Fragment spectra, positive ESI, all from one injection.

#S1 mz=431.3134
m/z 67.0545 intensité 13 C5H7+; m/z 69.0701 intensité 14 C5H9+; m/z 76.0394 intensité 12; m/z 81.0699 intensité 22 C6H9+; m/z 89.0596 intensité 9; m/z 93.0698 intensité 13 C7H9+; m/z 95.0856 intensité 28 C7H11+; m/z 105.0700 intensité 15 C8H9+; m/z 107.0856 intensité 18 C8H11+; m/z 109.1012 intensité 25 C8H13+; m/z 119.0856 intensité 23 C9H11+; m/z 121.1013 intensité 11 C9H13+; m/z 133.1015 intensité 18 C10H13+; m/z 140.1072 intensité 86; m/z 141.1107 intensité 12; m/z 145.1013 intensité 21 C11H13+; m/z 147.1168 intensité 23 C11H15+; m/z 149.1324 intensité 9 C11H17+; m/z 159.1168 intensité 18 C12H15+; m/z 161.1323 intensité 54 C12H17+; m/z 162.1356 intensité 10; m/z 163.1116 intensité 12 C11H15O+; m/z 175.1482 intensité 11 C13H19+; m/z 199.1481 intensité 11 C15H19+; m/z 251.1793 intensité 12; m/z 255.2104 intensité 37 C19H27+ loss of C8H16O4; m/z 256.2139 intensité 13; m/z 273.2209 intensité 100 C19H29O+ loss of C8H14O3; m/z 274.2244 intensité 41; m/z 321.2205 intensité 10; m/z 339.2685 intensité 10 C24H35O+ loss of C3H8O3; m/z 375.2524 intensité 26 C23H35O4+ loss of C4H8; m/z 412.3210 intensité 41; m/z 413.3235 intensité 15; m/z 414.3070 intensité 10; m/z 414.3360 intensité 74
-> Best ion formula, uncertain: C27H43O4+. This scan alone may not settle the call. Eluted at 237 s.

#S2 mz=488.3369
m/z 70.0654 intensité 37 C4H8N+; m/z 80.9480 intensité 47; m/z 81.0700 intensité 12 C6H9+; m/z 86.0963 intensité 17 C5H12N+; m/z 91.8908 intensité 12; m/z 93.0698 intensité 22 C7H9+; m/z 95.0492 intensité 11 C6H7O+; m/z 95.0855 intensité 26 C7H11+; m/z 100.0757 intensité 13 C5H10NO+; m/z 105.0697 intensité 19 C8H9+; m/z 107.0855 intensité 20 C8H11+; m/z 109.1011 intensité 21 C8H13+; m/z 121.0651 intensité 12 C8H9O+; m/z 121.1012 intensité 15 C9H13+; m/z 123.1170 intensité 12 C9H15+; m/z 133.1014 intensité 13 C10H13+; m/z 135.0804 intensité 14 C9H11O+; m/z 135.1170 intensité 11 C10H15+; m/z 145.1013 intensité 24 C11H13+; m/z 147.1170 intensité 24 C11H15+; m/z 159.1166 intensité 12 C12H15+; m/z 161.0958 intensité 17 C11H13O+; m/z 161.1324 intensité 57 C12H17+; m/z 165.0910 intensité 14 C10H13O2+; m/z 271.2052 intensité 76 C19H27O+; m/z 309.2575 intensité 14 C23H33+ loss of C6H13NO5; m/z 355.2635 intensité 62 C24H35O2+ loss of C5H11NO3; m/z 356.2657 intensité 14; m/z 381.2782 intensité 37 C26H37O2+ loss of C3H9NO3; m/z 382.2825 intensité 14; m/z 392.2958 intensité 12 C27H38NO+ loss of C2H8O4; m/z 410.3053 intensité 38 C27H40NO2+ loss of C2H6O3; m/z 428.3158 intensité 100 C27H42NO3+ loss of C2H4O2; m/z 429.3189 intensité 32; m/z 430.3302 intensité 12 C27H44NO3+ loss of C2H2O2; m/z 488.3369 intensité 39 C29H46NO5+ precursor
-> Likely formula C29H45NO5 ([M+H]+, ion C29H46NO5+). Eluted at 238 s.
Chance of each structure for C29H45NO5 [M+H]+: CC(=O)OC1CCC2(C)C(CCC3C2CCC2(C)C3CC3OC4(OCC(C)CC4=NO)C(C)C32)C1, p=0.26; CC(=O)OC1CCC2(C)C(CCC3C2CCC2(C)C3CC3OC4(CC(C)CO4)C(=NO)C(C)C32)C1, p=0.05; something else, p=0.69

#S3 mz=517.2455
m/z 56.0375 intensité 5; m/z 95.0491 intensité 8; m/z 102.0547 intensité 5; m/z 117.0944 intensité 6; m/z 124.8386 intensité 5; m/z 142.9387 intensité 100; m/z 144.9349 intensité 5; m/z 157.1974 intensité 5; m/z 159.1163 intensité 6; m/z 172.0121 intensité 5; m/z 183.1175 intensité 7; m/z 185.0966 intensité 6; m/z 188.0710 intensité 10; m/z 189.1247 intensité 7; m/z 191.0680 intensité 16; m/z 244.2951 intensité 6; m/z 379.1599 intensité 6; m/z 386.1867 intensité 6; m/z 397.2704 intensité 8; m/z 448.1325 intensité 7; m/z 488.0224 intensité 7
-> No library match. Formula: undetermined. By mass alone: 159.1163 C12H15+, 102.0547 C4H8NO2+, 95.0491 C6H7O+. Eluted at 244 s.

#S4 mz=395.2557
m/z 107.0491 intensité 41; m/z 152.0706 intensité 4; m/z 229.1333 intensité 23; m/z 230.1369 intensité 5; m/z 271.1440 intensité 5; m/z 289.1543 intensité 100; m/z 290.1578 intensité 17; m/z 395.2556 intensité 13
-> Ion formula C24H36NaO3+; adduct and structure open. This ion alone may not settle the call. Much of the strong signal is not assigned to this ion. Eluted at 247 s.

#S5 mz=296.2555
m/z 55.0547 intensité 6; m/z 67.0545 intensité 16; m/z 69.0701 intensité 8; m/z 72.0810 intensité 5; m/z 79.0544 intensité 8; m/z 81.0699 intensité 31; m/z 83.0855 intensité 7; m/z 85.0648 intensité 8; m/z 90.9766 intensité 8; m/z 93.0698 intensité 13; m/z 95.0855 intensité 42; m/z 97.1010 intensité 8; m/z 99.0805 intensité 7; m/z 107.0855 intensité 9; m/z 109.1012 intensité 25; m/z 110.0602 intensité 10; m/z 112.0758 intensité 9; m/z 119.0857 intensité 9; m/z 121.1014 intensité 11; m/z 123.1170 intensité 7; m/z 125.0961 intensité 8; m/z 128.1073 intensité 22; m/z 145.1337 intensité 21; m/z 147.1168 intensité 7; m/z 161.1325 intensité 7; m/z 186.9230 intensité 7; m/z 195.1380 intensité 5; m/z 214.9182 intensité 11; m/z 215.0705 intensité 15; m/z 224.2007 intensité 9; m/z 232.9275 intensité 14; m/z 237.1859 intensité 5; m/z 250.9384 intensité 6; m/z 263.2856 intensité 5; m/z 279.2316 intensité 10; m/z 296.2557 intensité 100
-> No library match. Formula: undetermined. By mass alone: 95.0855 C7H11+, 93.0698 C7H9+, 85.0648 C5H9O+, 83.0855 C6H11+, 81.0699 C6H9+, 79.0544 C6H7+, 72.0810 C4H10N+, 69.0701 C5H9+, 67.0545 C5H7+, 55.0547 C4H7+. Eluted at 255 s.

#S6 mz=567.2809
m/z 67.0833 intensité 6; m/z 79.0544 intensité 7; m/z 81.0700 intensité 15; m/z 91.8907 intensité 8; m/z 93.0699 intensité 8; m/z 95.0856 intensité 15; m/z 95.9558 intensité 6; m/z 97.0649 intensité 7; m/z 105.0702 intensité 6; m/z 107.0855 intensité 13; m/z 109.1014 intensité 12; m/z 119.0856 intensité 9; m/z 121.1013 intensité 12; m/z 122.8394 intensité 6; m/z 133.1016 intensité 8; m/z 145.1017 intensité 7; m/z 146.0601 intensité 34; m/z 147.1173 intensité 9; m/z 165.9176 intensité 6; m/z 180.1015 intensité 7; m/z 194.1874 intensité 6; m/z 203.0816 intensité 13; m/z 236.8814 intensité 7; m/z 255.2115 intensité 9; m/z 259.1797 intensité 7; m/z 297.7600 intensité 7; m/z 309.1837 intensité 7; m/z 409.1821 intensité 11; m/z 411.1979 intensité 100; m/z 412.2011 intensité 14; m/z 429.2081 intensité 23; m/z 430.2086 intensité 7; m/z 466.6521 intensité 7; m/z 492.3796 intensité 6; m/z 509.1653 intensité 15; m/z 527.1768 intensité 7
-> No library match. Formula: undetermined. By mass alone: 147.1173 C11H15+, 145.1017 C11H13+, 133.1016 C10H13+, 121.1013 C9H13+, 119.0856 C9H11+, 109.1014 C8H13+, 107.0855 C8H11+, 105.0702 C8H9+, 97.0649 C6H9O+, 95.0856 C7H11+, 93.0699 C7H9+, 81.0700 C6H9+, 79.0544 C6H7+. Eluted at 259 s.

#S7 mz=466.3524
m/z 55.0547 intensité 10 C4H7+; m/z 67.0545 intensité 13 C5H7+; m/z 71.0494 intensité 12 C4H7O+; m/z 79.0542 intensité 10 C6H7+; m/z 81.0700 intensité 30 C6H9+; m/z 85.0648 intensité 16 C5H9O+; m/z 93.0698 intensité 18 C7H9+; m/z 95.0855 intensité 28 C7H11+; m/z 99.0804 intensité 12 C6H11O+; m/z 105.0699 intensité 16 C8H9+; m/z 107.0855 intensité 20 C8H11+; m/z 109.1013 intensité 19 C8H13+; m/z 119.0857 intensité 22 C9H11+; m/z 121.1013 intensité 13 C9H13+; m/z 131.0857 intensité 11 C10H11+; m/z 133.1015 intensité 12 C10H13+; m/z 135.1172 intensité 10 C10H15+; m/z 143.0856 intensité 10 C11H11+; m/z 145.1014 intensité 17 C11H13+; m/z 147.1171 intensité 15 C11H15+; m/z 157.1019 intensité 10 C12H13+; m/z 159.1169 intensité 16 C12H15+; m/z 161.1322 intensité 12 C12H17+; m/z 177.0912 intensité 12 C11H13O2+; m/z 213.1640 intensité 10 C16H21+; m/z 253.1950 intensité 16 C19H25+; m/z 287.2005 intensité 11; m/z 367.2266 intensité 11; m/z 385.2368 intensité 100; m/z 386.2406 intensité 34; m/z 395.2213 intensité 14; m/z 395.2942 intensité 15 C27H39O2+ loss of H9NO3; m/z 413.2319 intensité 16; m/z 413.3044 intensité 29 C27H41O3+ loss of 2 H2O + NH3; m/z 414.3103 intensité 12; m/z 449.2531 intensité 16
-> Best ion formula, uncertain: C27H48NO5+. Eluted at 259 s.

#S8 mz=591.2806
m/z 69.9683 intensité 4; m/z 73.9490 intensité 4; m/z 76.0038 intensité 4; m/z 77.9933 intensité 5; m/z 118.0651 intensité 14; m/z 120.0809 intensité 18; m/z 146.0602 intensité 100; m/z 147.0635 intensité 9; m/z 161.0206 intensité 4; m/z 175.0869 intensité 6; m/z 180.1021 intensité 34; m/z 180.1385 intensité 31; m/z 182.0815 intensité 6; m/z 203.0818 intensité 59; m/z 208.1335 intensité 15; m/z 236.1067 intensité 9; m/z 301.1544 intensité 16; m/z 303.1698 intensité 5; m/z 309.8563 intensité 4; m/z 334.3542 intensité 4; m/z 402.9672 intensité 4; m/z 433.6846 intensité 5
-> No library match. Formula: undetermined. By mass alone: 120.0809 C8H10N+, 118.0651 C8H8N+. Often a marker: 120.0809 (phenylalanine immonium); isomers are possible. Eluted at 264 s.

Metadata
Species: Homo sapiens
MS platform: Q Exactive
Preparation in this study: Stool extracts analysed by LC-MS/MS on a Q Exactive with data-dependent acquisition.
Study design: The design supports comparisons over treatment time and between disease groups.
Sample metadata: material: feces; time: week 3; clinical group: Crohn's disease
Dataset: Untargeted Metabolomics Samples UCSD
